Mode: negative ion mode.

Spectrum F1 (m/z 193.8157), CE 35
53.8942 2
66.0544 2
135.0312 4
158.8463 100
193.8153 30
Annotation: Likely inorganic or metal-containing ion. (p = 0.65). It comes off at 1.9 min.

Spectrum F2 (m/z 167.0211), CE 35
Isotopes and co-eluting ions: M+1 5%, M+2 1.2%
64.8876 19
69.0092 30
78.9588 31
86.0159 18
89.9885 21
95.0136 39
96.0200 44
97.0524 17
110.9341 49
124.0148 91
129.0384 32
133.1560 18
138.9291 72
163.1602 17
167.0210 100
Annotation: Tentatively Uric acid, O=c1[nH]c(=O)c2[nH]c(O)nc2[nH]1 or a related isomer (C5H4N4O3, [M-H]-). It comes off at 1.9 min.

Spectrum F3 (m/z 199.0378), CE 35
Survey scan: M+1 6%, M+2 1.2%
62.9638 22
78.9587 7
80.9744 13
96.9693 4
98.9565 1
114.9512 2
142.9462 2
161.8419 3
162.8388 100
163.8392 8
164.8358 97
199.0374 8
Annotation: Likely inorganic or metal-containing ion. (p = 0.80). It comes off at 1.9 min.

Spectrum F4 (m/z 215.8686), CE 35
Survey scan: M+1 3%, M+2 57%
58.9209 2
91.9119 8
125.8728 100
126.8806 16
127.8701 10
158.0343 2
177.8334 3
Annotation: Likely inorganic or metal-containing ion. (p = 0.80). It comes off at 1.9 min.

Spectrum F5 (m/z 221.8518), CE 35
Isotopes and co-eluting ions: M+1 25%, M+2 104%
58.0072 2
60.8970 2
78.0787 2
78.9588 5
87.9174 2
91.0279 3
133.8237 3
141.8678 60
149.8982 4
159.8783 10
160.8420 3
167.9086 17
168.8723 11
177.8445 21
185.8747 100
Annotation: Likely inorganic or metal-containing ion. (p = 0.80). It comes off at 1.9 min.

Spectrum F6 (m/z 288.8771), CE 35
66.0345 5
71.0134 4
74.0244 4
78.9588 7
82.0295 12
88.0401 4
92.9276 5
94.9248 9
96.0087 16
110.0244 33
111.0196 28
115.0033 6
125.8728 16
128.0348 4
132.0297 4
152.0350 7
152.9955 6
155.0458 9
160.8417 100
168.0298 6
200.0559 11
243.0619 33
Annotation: Likely inorganic or metal-containing ion. This scan alone may not settle the call. (p = 0.78) The spectrum may be mixed. It comes off at 1.9 min.

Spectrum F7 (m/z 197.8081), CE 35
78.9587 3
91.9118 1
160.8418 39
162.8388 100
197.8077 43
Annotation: Likely inorganic or metal-containing ion. (p = 0.80). It comes off at 1.9 min.

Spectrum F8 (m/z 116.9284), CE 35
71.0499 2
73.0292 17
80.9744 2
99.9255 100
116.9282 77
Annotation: Likely inorganic or metal-containing ion. This scan alone may not settle the call. (p = 0.78). It comes off at 1.9 min.

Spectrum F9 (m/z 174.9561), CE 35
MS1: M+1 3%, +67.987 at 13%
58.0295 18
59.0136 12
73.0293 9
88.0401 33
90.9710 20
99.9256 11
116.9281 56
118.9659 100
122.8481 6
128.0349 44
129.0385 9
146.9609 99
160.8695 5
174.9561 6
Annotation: Likely inorganic or metal-containing ion. (p = 0.80). It comes off at 2.0 min.

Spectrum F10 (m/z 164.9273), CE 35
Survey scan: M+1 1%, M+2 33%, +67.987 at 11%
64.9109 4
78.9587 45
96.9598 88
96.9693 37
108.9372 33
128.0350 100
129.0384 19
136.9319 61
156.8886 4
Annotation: Likely inorganic or metal-containing ion. (p = 0.80). It comes off at 2.0 min.

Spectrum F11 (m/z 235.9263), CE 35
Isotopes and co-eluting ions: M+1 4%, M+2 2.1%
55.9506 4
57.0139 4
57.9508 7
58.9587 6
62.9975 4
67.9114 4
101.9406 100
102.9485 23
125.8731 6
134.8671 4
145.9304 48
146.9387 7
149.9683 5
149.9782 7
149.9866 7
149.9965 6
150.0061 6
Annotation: Likely inorganic or metal-containing ion. (p = 0.80). It comes off at 2.0 min.

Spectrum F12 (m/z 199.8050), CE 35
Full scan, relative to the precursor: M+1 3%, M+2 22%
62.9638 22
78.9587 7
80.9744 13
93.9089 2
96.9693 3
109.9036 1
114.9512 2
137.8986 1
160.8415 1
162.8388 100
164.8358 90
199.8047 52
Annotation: Likely inorganic or metal-containing ion. (p = 0.80). It comes off at 2.0 min.

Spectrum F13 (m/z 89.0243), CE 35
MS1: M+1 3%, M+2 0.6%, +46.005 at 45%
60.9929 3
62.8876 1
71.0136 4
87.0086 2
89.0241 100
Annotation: [M-H]- of C3H6O3, probably Lactic acid, CC(O)C(=O)O. (p = 0.87). It comes off at 2.0 min.
Candidates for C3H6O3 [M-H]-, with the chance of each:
0.87 Lactic acid, CC(O)C(=O)O
0.06 Dihydroxyacetone, O=C(CO)CO
0.07 none of these
Peak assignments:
60.9929 CHO3- (loss of C2H4)
71.0136 C3H3O2- (loss of H2O)
89.0241 precursor

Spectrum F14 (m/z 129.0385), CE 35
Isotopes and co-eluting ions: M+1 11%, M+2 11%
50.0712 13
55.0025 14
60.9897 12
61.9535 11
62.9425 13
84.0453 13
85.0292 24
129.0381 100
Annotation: Best ion formula, uncertain: C5H6NO3-. What was isolated is the M+1 isotope of that ion. It comes off at 2.0 min.

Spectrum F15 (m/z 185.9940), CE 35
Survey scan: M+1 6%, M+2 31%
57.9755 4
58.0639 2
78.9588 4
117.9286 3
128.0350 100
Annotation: Likely formula C5H8ClNO3 ([M+Na-2H]-, ion C5H6ClNNaO3-). This ion alone may not settle the call. (p = 0.74). It comes off at 2.0 min.
Peak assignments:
128.0350 C5H6NO3- (loss of ClNa)

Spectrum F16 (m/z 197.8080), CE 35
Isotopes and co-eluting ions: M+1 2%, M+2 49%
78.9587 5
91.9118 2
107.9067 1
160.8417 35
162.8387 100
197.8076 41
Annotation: Likely inorganic or metal-containing ion. (p = 0.80). It comes off at 2.0 min.

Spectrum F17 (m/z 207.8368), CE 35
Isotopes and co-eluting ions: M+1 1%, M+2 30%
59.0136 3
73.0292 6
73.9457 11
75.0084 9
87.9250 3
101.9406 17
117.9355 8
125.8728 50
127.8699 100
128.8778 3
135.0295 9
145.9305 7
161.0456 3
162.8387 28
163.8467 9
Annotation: Likely inorganic or metal-containing ion. (p = 0.80). It comes off at 2.0 min.

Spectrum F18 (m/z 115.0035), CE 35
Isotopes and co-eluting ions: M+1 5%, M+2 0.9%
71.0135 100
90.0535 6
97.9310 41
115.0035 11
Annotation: Likely formula C4H4O4 ([M-H]-, ion C4H3O4-). (p = 0.78). It comes off at 2.0 min.
Candidates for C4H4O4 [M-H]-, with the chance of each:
0.36 Fumaric acid, O=C(O)C=CC(=O)O
0.64 none of these
Peak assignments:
71.0135 C3H3O2- (loss of CO2)
115.0035 precursor

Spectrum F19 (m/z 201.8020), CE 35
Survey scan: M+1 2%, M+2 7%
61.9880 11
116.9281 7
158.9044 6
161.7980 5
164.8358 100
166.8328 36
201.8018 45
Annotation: Likely inorganic or metal-containing ion. This scan alone may not settle the call. (p = 0.78). It comes off at 2.0 min.

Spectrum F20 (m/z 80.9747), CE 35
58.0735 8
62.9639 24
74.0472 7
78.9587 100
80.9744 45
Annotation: Composition H2O3P-; not identified further. May be an in-source fragment. It comes off at 2.0 min.

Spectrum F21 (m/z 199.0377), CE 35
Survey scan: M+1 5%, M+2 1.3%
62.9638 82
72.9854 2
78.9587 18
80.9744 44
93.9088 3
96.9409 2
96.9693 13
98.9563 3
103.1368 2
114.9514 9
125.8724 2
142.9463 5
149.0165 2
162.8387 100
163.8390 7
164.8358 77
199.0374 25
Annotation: Likely formula C5H13O6P ([M-H]-, ion C5H12O6P-). It comes off at 2.0 min.

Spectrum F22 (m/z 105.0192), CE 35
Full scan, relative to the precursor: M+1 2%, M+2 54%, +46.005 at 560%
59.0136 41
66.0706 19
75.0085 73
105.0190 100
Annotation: Best ion formula, uncertain: C3H5O4-. (p = 0.83). It comes off at 2.0 min.
Peak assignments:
59.0136 C2H3O2- (loss of CH2O2)
75.0085 C2H3O3- (loss of CH2O)
105.0190 precursor

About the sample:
Organism or sample type: Homo sapiens
Instrument: Thermo Fusion Tribrid Orbitrap
Clinical group: ulcerative colitis
Material: colon biopsy
Treatment: after FMT-AID
Sample metadata: sample source: Biopsy; factor: Post-FMT; chromatography: Reversed phase; ACQUITY UPLC CSH C18 (100 x 1 mm, 1.7 um)
Data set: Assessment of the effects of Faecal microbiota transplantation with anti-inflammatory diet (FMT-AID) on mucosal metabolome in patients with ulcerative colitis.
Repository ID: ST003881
